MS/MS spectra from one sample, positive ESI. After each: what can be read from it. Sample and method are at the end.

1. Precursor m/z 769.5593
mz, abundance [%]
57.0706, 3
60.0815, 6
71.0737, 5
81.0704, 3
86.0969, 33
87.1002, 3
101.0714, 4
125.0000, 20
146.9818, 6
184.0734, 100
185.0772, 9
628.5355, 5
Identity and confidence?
Small ions: 86.0969 C5H12N+, 60.0815 C3H10N+. No confident formula. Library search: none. RT = 8.4 min

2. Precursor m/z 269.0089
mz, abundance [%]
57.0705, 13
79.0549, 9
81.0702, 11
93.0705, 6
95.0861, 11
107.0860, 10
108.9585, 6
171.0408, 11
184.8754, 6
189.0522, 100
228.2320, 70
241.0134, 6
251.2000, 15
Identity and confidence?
Mass differences fit SO3 to 189.0522. Small ions: 171.0408 C6H7N2O4+, 57.0705 C4H9+. No confident formula. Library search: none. RT = 2.8 min

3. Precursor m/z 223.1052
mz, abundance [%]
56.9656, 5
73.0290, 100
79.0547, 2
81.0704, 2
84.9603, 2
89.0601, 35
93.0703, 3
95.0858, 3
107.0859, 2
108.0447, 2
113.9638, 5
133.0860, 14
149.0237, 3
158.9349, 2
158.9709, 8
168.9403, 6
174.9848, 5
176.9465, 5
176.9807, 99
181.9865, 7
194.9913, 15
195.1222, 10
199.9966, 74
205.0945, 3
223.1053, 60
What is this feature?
Small ions: 89.0601 C4H9O2+, 73.0290 C3H5O2+. No confident formula. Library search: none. RT = 0.6 min

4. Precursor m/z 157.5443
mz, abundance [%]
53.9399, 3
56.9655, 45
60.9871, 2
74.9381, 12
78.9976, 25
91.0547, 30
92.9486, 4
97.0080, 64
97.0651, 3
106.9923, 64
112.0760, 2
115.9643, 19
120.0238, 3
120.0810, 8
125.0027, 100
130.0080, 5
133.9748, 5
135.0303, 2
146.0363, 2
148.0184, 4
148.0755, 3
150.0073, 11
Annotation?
No confident formula. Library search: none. RT = 2.7 min

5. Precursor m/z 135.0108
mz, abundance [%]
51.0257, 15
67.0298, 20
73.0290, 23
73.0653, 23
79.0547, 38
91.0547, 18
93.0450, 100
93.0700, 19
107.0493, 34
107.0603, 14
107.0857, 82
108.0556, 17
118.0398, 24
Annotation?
Small ions: 73.0290 C3H5O2+. No confident formula. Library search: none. RT = 12.3 min

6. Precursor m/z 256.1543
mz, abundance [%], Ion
57.0706, 27, C4H9+
60.0452, 10, C2H6NO+
67.0548, 12, C5H7+
69.0705, 13, C5H9+
76.0397, 12, C2H6NO2+
81.0703, 35, C6H9+
84.9603, 100, 
89.0602, 62, C4H9O2+
93.0704, 17, C7H9+
95.0859, 69, C7H11+
102.9710, 10, 
105.0701, 13, C8H9+
119.0856, 12, C9H11+
121.1013, 41, C9H13+
133.0861, 30, C6H13O3+
135.1174, 27, C10H15+
145.1017, 16, C11H13+
158.9276, 62, 
163.1123, 80, C11H15O+ loss of C2H7NO3
176.9382, 57, 
181.1221, 42, C11H17O2+ loss of C2H5NO2
204.9328, 16, 
214.2167, 32, 
232.9284, 70, 
238.1802, 9, 
239.1487, 75, 
250.9382, 34, 
256.1523, 66, C13H22NO4+ (precursor)
What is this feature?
Ion formula probably C13H22NO4+. RT = 3.8 min

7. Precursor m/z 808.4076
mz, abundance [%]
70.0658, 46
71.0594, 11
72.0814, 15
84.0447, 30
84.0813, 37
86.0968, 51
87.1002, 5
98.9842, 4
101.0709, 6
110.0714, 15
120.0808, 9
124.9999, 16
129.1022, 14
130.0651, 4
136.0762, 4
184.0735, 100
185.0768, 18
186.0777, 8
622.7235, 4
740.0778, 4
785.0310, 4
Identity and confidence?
Small ions: 120.0808 C8H10N+, 110.0714 C5H8N3+, 101.0709 C4H9N2O+, 86.0968 C5H12N+, 84.0813 C5H10N+, 84.0447 C4H6NO+, 72.0814 C4H10N+, 70.0658 C4H8N+. No confident formula. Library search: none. RT = 5.4 min

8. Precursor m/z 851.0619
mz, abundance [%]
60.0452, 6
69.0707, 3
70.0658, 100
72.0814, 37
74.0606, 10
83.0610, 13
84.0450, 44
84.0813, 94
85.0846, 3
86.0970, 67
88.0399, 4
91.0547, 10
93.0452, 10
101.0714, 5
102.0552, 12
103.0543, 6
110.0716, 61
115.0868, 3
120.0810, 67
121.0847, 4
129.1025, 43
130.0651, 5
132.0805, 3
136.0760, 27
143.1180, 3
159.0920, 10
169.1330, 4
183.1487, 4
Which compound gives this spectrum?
Small ions: 159.0920 C10H11N2+, 136.0760 C8H10NO+, 129.1025 C6H13N2O+, 120.0810 C8H10N+, 110.0716 C5H8N3+, 103.0543 C8H7+, 102.0552 C4H8NO2+, 93.0452 C5H5N2+, 91.0547 C7H7+, 86.0970 C5H12N+, 84.0813 C5H10N+, 84.0450 C4H6NO+, 83.0610 C4H7N2+, 74.0606 C3H8NO+, 72.0814 C4H10N+, 70.0658 C4H8N+, 60.0452 C2H6NO+. No confident formula. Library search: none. RT = 4.6 min

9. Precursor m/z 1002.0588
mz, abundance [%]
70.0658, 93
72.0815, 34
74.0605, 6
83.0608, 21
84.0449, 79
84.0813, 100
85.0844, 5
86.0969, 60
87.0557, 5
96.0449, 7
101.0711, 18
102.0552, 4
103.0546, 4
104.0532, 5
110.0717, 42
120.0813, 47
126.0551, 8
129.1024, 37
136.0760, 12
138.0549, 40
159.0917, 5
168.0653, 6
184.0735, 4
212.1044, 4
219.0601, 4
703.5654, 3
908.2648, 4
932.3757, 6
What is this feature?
Small ions: 136.0760 C8H10NO+, 129.1024 C6H13N2O+, 120.0813 C8H10N+, 110.0717 C5H8N3+, 101.0711 C4H9N2O+, 96.0449 C5H6NO+, 86.0969 C5H12N+, 84.0813 C5H10N+, 84.0449 C4H6NO+, 83.0608 C4H7N2+, 74.0605 C3H8NO+, 72.0815 C4H10N+, 70.0658 C4H8N+. No confident formula. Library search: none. RT = 5.5 min

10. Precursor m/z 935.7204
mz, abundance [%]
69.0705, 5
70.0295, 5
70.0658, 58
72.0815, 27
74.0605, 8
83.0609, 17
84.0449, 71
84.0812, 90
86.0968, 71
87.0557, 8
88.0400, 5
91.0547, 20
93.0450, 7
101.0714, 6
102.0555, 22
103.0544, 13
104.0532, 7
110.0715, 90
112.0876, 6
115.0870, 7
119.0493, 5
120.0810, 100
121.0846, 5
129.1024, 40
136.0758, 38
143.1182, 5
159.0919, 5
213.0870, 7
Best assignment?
Small ions: 143.1182 C7H15N2O+, 120.0810 C8H10N+, 115.0870 C5H11N2O+, 110.0715 C5H8N3+, 103.0544 C8H7+, 102.0555 C4H8NO2+, 101.0714 C4H9N2O+, 93.0450 C5H5N2+, 91.0547 C7H7+, 88.0400 C3H6NO2+, 87.0557 C3H7N2O+, 86.0968 C5H12N+, 84.0812 C5H10N+, 84.0449 C4H6NO+, 83.0609 C4H7N2+, 74.0605 C3H8NO+, 72.0815 C4H10N+, 70.0658 C4H8N+. No confident formula. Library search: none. RT = 4.6 min

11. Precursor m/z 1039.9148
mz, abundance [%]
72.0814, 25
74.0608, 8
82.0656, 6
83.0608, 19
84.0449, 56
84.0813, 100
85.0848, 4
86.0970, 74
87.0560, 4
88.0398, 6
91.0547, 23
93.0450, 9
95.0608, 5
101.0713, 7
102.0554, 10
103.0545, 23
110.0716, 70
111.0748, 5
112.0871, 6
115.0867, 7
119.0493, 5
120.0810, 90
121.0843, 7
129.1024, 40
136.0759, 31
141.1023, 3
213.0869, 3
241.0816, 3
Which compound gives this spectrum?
Small ions: 136.0759 C8H10NO+, 120.0810 C8H10N+, 115.0867 C5H11N2O+, 112.0871 C5H10N3+, 110.0716 C5H8N3+, 103.0545 C8H7+, 102.0554 C4H8NO2+, 101.0713 C4H9N2O+, 93.0450 C5H5N2+, 91.0547 C7H7+, 88.0398 C3H6NO2+, 86.0970 C5H12N+, 84.0813 C5H10N+, 84.0449 C4H6NO+, 83.0608 C4H7N2+, 82.0656 C5H8N+, 74.0608 C3H8NO+, 72.0814 C4H10N+. No confident formula. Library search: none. RT = 4.7 min

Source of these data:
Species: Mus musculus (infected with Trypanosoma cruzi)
Instrument: Q Exactive
Material: blood plasma
Latitude and longitude as deposited: 35.19 N, 97.44 W
Health: acute Chagas disease
Method: polar C18, positive mode, Q Exactive
Extract: methanol (100%)
Treatment: benznidazole
Data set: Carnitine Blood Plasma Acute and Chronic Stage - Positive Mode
